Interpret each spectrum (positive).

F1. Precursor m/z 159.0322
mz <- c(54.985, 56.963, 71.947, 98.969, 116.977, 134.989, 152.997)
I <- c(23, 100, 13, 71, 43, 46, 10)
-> Reads as inorganic or metal-containing ion. RT 0.1 min.

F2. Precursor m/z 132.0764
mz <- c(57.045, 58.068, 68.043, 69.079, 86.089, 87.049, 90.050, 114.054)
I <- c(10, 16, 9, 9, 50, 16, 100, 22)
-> Losses from the precursor: C2H5NO2 to 57.045. By mass alone: 57.045 C2H5N2+. RT 0.3 min.

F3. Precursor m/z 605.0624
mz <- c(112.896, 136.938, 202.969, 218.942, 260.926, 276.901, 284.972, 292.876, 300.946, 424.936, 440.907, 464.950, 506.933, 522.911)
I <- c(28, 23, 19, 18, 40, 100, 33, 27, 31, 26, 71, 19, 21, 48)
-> Reads as inorganic or metal-containing ion. RT 0.4 min.

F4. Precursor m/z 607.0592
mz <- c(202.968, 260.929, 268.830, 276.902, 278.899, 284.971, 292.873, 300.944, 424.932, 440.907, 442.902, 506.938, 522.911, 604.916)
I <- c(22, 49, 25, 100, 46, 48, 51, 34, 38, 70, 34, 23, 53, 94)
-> Reads as inorganic or metal-containing ion. RT 0.4 min.

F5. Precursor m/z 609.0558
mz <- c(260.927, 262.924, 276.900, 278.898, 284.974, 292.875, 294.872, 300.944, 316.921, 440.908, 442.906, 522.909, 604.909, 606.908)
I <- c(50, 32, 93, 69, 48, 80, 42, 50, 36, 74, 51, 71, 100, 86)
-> Reads as inorganic or metal-containing ion. RT 0.4 min.

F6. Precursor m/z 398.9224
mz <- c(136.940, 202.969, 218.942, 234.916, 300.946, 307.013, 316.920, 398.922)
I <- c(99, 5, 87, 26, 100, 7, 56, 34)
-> Reads as inorganic or metal-containing ion. RT 0.4 min.

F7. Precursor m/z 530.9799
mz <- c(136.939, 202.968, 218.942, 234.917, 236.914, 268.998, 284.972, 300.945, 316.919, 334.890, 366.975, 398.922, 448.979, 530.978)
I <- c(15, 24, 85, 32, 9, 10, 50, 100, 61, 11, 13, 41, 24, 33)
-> Reads as inorganic or metal-containing ion. RT 0.4 min.

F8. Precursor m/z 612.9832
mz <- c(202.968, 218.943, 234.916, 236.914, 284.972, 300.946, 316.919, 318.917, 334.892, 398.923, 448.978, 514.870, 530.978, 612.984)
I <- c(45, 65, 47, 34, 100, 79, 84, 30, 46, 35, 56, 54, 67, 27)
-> Reads as inorganic or metal-containing ion. RT 0.4 min.

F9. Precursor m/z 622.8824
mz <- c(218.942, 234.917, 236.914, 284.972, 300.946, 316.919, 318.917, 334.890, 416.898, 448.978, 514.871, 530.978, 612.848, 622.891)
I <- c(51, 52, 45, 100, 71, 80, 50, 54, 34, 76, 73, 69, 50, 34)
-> Reads as inorganic or metal-containing ion. RT 0.4 min.

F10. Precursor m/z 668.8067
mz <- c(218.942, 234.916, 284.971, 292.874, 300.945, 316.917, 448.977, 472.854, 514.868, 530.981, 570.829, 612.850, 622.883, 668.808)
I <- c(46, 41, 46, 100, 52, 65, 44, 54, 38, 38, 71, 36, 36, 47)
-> Reads as inorganic or metal-containing ion. This scan alone may not settle the call. RT 0.4 min.

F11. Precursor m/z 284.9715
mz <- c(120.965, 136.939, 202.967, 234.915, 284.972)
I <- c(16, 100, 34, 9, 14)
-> Reads as inorganic or metal-containing ion. RT 0.4 min.

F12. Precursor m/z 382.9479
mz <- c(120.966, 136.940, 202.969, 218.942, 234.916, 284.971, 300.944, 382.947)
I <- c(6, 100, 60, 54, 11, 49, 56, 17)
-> Reads as inorganic or metal-containing ion. RT 0.4 min.

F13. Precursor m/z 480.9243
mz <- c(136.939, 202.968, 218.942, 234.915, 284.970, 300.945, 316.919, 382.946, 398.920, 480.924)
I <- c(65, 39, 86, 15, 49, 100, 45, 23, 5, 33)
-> Reads as inorganic or metal-containing ion. RT 0.4 min.

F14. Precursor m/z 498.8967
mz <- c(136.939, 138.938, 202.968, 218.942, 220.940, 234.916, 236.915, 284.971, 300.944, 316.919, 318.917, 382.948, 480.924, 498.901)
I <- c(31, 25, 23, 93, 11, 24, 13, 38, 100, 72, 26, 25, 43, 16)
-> Reads as inorganic or metal-containing ion. RT 0.4 min.

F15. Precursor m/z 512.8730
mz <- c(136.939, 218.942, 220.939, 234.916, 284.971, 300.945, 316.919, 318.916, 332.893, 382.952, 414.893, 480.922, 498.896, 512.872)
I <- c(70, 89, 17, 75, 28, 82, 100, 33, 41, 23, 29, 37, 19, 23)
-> Reads as inorganic or metal-containing ion. RT 0.5 min.

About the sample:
Run details: run type: pooled QC
Dataset: Metabolomics Workbench ST000668 - GNPS - Diet manipulation on the lipidome
Repository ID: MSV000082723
